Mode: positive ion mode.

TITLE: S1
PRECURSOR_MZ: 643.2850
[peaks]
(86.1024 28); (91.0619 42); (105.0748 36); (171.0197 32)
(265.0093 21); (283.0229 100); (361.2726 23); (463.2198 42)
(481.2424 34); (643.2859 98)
Best ion formula, uncertain: C29H49NaO12P+. Retention 4.2 min.

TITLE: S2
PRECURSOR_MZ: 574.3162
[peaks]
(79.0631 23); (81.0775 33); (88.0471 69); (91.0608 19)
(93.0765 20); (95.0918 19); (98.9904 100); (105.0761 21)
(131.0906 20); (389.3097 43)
Unknown. Retention 4.2 min.

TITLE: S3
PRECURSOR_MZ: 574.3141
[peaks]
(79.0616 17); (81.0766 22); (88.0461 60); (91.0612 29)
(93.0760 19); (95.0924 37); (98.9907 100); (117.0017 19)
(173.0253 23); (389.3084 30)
Best ion formula, uncertain: C28H49NO9P+. Some main peaks are unassigned, so the spectrum may be mixed. Retention 4.4 min.

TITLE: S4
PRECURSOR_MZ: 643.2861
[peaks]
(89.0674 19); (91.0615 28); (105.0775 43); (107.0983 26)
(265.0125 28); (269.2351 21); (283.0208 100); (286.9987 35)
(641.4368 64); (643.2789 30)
Best ion formula, uncertain: C29H49NaO12P+. Another ion of the same compound would help confirm this. Retention 4.4 min.

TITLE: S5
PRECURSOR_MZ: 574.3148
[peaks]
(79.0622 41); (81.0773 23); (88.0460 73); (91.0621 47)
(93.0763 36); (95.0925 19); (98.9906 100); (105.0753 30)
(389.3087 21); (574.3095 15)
Best ion formula, uncertain: C28H49NO9P+. Some main peaks are unassigned, so the spectrum may be mixed. Retention 4.4 min.

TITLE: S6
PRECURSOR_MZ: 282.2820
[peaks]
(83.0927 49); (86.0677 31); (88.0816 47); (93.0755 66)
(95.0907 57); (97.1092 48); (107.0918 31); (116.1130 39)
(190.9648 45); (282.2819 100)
Not annotated. Retention 4.4 min.

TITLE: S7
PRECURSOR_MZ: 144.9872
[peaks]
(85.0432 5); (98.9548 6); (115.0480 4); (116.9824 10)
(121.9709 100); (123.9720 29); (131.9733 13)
Likely inorganic or metal-containing ion. Retention 4.4 min.

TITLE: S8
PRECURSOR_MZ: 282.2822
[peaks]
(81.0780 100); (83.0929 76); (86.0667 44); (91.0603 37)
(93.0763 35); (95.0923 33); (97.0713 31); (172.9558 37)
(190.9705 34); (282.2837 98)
Not annotated. Retention 4.4 min.

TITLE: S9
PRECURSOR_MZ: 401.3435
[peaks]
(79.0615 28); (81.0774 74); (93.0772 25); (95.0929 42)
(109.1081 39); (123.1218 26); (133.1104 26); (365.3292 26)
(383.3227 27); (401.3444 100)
Best ion formula, uncertain: C27H45O2+. This scan alone may not settle the call. Some main peaks are unassigned, so the spectrum may be mixed. Retention 4.4 min.

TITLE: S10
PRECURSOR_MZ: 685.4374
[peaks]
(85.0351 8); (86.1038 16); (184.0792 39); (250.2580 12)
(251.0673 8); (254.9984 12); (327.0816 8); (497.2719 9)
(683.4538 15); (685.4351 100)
Best ion formula, uncertain: C42H63NaO4P+. Another ion of the same compound would help confirm this. Retention 4.5 min.

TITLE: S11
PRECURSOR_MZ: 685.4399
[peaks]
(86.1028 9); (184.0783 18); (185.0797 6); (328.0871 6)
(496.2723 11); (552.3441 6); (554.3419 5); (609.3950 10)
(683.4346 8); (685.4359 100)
Best ion formula, uncertain: C42H63NaO4P+. Another ion of the same compound would help confirm this. Retention 4.5 min.

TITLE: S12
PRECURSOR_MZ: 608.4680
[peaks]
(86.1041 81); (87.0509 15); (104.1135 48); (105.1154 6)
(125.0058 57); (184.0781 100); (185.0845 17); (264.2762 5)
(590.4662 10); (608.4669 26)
Ion C32H67NO7P+, likely [M+H]+ of C32H66NO7P; structure open. Some main peaks are unassigned, so the spectrum may be mixed. Retention 4.5 min.

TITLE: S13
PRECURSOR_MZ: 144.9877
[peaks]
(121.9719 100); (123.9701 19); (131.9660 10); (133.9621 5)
Likely inorganic or metal-containing ion. Retention 4.6 min.

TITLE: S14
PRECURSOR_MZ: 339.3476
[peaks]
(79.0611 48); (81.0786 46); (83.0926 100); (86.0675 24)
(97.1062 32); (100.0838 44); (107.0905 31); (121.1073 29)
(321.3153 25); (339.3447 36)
Not annotated. Retention 4.6 min.

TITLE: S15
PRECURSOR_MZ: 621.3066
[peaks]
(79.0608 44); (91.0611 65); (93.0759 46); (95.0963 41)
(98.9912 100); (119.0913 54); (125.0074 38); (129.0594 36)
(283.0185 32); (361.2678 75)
Best ion formula, uncertain: C29H50O12P+. This scan alone may not settle the call. Some main peaks are unassigned, so the spectrum may be mixed. Retention 4.6 min.

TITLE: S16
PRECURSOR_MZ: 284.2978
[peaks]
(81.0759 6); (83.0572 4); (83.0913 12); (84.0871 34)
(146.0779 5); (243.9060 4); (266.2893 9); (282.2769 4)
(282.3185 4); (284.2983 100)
Neutral losses: H2O to 266.2893. Retention 4.6 min.

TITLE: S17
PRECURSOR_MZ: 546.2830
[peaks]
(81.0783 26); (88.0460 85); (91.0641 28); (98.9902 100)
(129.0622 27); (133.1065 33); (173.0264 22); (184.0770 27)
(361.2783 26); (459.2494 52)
Best ion formula, uncertain: C26H45NO9P+. This scan alone may not settle the call. Retention 4.6 min.

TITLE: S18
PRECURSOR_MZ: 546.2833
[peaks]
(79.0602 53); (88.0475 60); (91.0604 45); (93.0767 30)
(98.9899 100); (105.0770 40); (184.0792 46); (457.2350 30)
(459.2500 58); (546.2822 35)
Best ion formula, uncertain: C26H45NO9P+. This scan alone may not settle the call. Some main peaks are unassigned, so the spectrum may be mixed. Retention 4.7 min.

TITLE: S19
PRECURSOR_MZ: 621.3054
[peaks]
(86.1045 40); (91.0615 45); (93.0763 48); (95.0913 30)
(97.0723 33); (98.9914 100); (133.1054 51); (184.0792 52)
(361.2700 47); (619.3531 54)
Best ion formula, uncertain: C29H50O12P+. This scan alone may not settle the call. Some main peaks are unassigned, so the spectrum may be mixed. Retention 4.7 min.

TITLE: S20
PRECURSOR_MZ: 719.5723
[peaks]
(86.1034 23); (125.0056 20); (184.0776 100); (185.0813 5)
Ion C39H80N2O7P+, likely [M+H]+ of C39H79N2O7P; structure open. Retention 4.7 min.
Assigned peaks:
m/z 184.0776 C12H10NO+

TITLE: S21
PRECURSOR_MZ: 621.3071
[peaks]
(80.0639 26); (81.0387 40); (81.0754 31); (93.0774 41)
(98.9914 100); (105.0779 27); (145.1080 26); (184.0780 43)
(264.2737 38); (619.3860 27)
Best ion formula, uncertain: C29H50O12P+. This scan alone may not settle the call. Some main peaks are unassigned, so the spectrum may be mixed. Retention 4.8 min.

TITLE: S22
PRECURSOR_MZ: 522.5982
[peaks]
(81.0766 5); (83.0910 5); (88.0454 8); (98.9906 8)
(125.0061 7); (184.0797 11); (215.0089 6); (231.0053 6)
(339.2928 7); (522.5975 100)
Best ion formula, uncertain: C36H76N+. Retention 5.0 min.

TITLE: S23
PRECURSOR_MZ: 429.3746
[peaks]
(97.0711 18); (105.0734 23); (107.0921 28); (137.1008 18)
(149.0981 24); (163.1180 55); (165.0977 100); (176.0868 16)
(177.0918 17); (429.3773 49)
The ion is C29H49O2+. This scan alone may not settle the call. Some main peaks are unassigned, so the spectrum may be mixed. Retention 5.1 min.

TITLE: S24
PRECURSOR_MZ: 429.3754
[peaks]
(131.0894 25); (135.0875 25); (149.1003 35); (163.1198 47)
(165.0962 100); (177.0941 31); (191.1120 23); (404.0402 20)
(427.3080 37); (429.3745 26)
The ion is C29H49O2+. This scan alone may not settle the call. Some main peaks are unassigned, so the spectrum may be mixed. Retention 5.1 min.

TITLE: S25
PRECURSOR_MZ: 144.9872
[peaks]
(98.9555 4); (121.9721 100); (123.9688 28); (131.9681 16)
Likely inorganic or metal-containing ion. Retention 5.2 min.

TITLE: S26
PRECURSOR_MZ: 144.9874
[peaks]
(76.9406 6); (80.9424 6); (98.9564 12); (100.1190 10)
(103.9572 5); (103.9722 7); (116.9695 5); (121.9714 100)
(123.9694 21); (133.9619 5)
Likely inorganic or metal-containing ion. Retention 5.2 min.

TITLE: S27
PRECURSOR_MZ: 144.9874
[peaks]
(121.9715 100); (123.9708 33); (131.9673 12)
Likely inorganic or metal-containing ion. Retention 5.2 min.

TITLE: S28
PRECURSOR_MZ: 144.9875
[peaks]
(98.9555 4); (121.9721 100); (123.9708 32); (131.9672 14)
Likely inorganic or metal-containing ion. Retention 5.4 min.

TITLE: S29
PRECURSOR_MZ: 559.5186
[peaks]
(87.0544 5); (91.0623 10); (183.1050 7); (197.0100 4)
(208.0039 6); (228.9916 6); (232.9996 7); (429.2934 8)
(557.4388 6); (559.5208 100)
The ion is C34H68N2NaO2+. Another ion of the same compound would help confirm this. Retention 5.5 min.

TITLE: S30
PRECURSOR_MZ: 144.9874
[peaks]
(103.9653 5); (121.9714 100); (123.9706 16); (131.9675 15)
Likely inorganic or metal-containing ion. Retention 5.5 min.

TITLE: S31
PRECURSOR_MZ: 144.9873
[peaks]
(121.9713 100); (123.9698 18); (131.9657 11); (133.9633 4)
Likely inorganic or metal-containing ion. Retention 5.5 min.

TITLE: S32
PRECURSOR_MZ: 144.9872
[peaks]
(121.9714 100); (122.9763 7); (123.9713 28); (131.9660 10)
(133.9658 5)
Likely inorganic or metal-containing ion. Retention 5.5 min.

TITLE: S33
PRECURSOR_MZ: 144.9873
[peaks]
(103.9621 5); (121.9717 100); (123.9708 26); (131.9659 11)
Likely inorganic or metal-containing ion. Retention 5.6 min.

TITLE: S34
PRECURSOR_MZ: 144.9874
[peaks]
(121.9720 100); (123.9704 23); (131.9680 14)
Likely inorganic or metal-containing ion. Retention 5.6 min.

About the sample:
Mass spectrometer: impact
Run type: pooled QC
Method: aqueous extract, LC-MS positive
Title: Leishmania major ear infection Apr 2017
MassIVE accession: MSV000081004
